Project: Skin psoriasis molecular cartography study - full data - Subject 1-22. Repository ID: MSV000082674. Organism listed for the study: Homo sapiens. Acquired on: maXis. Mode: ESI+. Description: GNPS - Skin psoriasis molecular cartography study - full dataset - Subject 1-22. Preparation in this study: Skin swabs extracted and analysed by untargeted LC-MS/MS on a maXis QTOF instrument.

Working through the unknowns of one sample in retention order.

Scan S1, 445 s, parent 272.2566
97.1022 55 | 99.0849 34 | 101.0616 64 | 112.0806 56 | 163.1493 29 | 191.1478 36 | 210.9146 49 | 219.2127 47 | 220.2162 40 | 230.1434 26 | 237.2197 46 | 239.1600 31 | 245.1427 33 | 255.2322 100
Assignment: Tentative composition C16H34NO2+. Some main peaks are unassigned, so the spectrum may be mixed.

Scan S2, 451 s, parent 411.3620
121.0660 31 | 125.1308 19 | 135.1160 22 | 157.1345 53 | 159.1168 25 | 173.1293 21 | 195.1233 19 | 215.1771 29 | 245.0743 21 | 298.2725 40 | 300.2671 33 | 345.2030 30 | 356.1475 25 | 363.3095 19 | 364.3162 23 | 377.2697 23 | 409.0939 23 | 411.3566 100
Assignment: By mass alone: 159.1168 C12H15+, 157.1345 C8H17N2O+.

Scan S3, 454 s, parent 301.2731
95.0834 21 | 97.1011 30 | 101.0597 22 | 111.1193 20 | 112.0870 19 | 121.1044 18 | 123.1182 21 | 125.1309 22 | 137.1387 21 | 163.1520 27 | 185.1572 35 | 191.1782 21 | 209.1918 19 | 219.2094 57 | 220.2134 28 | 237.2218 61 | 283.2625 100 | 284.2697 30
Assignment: Composition C18H37O3+; not identified further.

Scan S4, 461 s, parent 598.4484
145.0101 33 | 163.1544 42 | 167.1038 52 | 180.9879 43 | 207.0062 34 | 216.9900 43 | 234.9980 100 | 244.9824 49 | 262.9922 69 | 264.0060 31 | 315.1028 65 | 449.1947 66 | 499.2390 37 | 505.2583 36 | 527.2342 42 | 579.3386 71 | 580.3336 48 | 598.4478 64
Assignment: By mass alone: 163.1544 C6H19N4O+.

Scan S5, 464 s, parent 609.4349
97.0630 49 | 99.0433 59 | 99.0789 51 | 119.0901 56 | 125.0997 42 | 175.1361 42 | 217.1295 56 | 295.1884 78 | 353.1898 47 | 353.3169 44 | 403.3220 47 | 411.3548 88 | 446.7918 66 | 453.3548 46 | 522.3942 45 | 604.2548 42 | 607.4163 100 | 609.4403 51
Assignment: Tentative composition C35H61O8+. Some main peaks are unassigned, so the spectrum may be mixed.

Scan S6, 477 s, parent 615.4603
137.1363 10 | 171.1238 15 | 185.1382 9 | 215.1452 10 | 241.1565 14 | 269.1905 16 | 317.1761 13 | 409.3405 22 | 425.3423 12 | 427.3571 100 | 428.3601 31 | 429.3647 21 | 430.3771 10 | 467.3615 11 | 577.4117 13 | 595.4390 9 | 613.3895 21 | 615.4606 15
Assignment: Tentative composition C38H63O6+.
Assigned peaks: 269.1905 = C19H25O+; 317.1761 = C19H25O4+; 425.3423 = C29H45O2+; 427.3571 = C29H47O2+; 430.3771 = C29H50O2+•; 615.4606 = precursor

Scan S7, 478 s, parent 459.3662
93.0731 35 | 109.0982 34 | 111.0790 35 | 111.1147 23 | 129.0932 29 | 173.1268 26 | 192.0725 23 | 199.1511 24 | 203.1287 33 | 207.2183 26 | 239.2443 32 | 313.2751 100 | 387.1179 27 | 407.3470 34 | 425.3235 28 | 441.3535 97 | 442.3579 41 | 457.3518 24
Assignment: Mass differences fit H2O to 441.3535.

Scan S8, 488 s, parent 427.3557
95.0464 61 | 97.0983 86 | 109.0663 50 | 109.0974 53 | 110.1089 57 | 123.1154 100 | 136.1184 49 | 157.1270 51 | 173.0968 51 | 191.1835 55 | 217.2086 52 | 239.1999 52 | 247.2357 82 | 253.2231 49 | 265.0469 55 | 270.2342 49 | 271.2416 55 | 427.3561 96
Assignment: Tentative composition C29H47O2+. This ion alone may not settle the call. Some main peaks are unassigned, so the spectrum may be mixed.

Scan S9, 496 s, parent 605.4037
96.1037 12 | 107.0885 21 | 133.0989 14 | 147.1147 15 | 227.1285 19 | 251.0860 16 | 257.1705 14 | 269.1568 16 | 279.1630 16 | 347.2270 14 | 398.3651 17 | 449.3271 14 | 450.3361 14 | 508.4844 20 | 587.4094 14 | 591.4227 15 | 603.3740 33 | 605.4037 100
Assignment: Tentative composition C35H57O8+.

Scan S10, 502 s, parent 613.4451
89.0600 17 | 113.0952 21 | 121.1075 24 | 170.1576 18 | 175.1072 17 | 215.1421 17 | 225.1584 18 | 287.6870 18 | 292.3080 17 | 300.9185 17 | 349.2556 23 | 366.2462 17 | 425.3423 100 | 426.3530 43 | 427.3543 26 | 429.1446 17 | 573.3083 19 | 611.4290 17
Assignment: By mass alone: 89.0600 C4H9O2+.

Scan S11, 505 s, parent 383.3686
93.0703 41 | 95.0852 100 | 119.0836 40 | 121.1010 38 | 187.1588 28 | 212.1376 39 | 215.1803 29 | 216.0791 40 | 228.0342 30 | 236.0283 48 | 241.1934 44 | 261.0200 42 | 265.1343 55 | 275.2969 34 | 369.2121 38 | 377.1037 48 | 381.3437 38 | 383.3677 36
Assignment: By mass alone: 121.1010 C9H13+, 95.0852 C7H11+, 93.0703 C7H9+.

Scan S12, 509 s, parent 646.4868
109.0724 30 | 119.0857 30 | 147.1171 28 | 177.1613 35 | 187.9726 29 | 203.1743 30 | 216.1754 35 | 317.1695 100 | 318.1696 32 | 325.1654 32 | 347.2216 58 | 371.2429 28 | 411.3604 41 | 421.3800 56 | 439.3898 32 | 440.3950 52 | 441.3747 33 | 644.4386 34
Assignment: By mass alone: 147.1171 C11H15+, 119.0857 C9H11+.

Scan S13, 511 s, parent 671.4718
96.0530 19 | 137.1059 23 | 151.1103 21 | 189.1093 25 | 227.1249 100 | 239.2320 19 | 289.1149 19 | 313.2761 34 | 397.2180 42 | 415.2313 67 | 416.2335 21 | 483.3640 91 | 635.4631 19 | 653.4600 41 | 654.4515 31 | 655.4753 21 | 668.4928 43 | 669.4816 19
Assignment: Mass differences fit H2O to 653.4600.

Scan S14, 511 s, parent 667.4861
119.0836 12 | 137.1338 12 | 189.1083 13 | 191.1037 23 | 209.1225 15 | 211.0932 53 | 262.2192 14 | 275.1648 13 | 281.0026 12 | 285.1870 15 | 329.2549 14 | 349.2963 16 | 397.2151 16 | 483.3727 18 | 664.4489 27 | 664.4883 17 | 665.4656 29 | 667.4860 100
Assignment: Not annotated.

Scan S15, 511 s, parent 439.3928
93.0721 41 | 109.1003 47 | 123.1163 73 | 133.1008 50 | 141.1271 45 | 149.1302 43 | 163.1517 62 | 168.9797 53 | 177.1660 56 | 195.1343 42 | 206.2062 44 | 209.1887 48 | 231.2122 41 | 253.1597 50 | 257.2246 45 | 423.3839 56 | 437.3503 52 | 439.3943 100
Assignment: Tentative composition C31H51O+.

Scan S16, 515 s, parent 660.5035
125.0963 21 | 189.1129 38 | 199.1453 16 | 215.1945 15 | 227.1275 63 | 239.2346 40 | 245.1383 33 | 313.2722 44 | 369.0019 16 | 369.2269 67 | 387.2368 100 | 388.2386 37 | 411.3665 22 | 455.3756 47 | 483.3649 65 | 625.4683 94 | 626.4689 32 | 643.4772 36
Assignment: Ion C36H70NO9+, likely [M+NH4]+ of C36H66O9; structure open.
Assigned peaks: 125.0963 = C8H13O+; 189.1129 = C9H17O4+; 227.1275 = C12H19O4+; 245.1383 = C12H21O5+; 313.2722 = C19H37O3+; 387.2368 = C20H35O7+; 455.3756 = C27H51O5+; 483.3649 = C28H51O6+; 625.4683 = C36H65O8+ (loss of H2O + NH3); 643.4772 = C36H67O9+ (loss of NH3)

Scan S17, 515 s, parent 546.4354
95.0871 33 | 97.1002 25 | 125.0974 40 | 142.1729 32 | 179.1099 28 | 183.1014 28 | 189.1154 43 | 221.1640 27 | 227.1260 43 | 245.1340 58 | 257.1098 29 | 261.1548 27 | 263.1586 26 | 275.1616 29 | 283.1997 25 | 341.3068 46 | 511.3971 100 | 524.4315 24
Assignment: Mass differences fit H2O + NH3 to 511.3971. By mass alone: 97.1002 C7H13+.

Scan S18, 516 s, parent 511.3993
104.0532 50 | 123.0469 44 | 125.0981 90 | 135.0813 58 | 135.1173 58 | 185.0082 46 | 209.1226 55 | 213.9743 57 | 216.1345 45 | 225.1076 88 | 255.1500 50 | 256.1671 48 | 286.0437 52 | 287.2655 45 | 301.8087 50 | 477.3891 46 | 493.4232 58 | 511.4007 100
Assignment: By mass alone: 135.1173 C10H15+, 135.0813 C9H11O+.

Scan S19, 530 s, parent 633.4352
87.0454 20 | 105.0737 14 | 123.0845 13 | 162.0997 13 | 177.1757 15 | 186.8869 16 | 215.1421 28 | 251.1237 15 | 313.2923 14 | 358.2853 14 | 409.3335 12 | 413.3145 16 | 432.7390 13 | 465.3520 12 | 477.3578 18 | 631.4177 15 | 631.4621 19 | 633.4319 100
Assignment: Tentative composition C37H61O8+.

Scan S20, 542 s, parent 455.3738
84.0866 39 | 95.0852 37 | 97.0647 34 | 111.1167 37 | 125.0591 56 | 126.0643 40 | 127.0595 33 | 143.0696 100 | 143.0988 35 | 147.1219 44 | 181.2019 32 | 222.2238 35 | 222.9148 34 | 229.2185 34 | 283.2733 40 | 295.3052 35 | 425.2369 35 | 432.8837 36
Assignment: By mass alone: 111.1167 C8H15+, 95.0852 C7H11+.

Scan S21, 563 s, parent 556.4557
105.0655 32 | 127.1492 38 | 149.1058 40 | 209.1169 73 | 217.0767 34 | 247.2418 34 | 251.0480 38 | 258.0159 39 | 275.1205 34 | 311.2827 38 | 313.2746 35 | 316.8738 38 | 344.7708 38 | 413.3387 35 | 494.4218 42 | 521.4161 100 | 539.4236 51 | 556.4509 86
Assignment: Mass differences fit H2O + NH3 to 521.4161. By mass alone: 127.1492 C9H19+.

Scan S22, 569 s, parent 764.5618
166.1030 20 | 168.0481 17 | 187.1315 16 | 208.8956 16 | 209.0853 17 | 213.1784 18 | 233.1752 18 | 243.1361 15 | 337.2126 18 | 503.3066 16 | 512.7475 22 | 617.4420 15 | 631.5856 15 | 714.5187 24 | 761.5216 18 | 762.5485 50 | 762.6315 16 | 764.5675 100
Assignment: Tentative composition C42H79NNaO9+. This ion alone may not settle the call.

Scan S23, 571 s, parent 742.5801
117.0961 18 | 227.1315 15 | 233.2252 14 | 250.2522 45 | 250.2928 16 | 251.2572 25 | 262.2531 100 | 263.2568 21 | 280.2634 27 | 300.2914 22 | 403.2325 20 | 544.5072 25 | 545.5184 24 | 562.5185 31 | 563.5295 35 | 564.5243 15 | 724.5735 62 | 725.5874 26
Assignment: Ion C42H80NO9+, likely [M+H]+ of C42H79NO9; structure open. Likely class: Sphingolipids.
Assigned peaks: 227.1315 = C15H17NO+•; 233.2252 = C17H29+; 250.2522 = C17H32N+; 262.2531 = C18H32N+; 280.2634 = C18H34NO+; 300.2914 = C18H38NO2+; 403.2325 = C20H35O8+; 544.5072 = C36H66NO2+; 545.5184 = C36H67NO2+•; 562.5185 = C36H68NO3+; 564.5243 = C40H68O+•; 724.5735 = C42H78NO8+ (loss of H2O)

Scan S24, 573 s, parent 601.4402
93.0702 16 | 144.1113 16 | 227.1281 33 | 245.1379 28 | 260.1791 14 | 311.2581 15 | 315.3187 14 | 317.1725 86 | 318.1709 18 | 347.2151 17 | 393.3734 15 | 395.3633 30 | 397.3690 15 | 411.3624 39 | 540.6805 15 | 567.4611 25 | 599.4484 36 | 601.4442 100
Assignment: By mass alone: 93.0702 C7H9+.

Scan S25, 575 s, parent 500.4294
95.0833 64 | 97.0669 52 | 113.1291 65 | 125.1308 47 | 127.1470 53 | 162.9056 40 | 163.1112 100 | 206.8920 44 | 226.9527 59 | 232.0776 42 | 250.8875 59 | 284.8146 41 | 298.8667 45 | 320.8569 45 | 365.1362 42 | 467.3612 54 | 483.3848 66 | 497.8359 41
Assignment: Tentative composition C29H58NO5+. Some main peaks are unassigned, so the spectrum may be mixed.

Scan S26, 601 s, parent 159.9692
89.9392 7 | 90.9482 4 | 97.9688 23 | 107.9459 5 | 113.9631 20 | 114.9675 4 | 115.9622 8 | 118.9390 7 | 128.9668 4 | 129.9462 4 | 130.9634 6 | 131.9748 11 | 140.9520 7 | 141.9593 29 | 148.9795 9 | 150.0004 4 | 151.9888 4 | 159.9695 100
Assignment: Tentative composition C4H2NO4S+. The call may need more than this one scan.

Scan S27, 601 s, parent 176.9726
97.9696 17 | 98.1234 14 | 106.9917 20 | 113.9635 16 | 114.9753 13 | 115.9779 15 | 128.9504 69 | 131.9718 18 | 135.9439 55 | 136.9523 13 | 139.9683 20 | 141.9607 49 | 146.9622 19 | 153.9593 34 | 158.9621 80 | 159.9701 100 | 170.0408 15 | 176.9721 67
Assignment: Mass differences fit H2O to 158.9621, CH2O to 146.9622.
